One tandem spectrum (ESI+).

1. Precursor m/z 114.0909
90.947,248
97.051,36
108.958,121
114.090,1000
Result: The ion is C6H12NO+. A better scan would help confirm this. It comes off at 1.0 min.

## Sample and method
Instrument: maXis
This injection: run type: blank
Title: Danone fermentation study
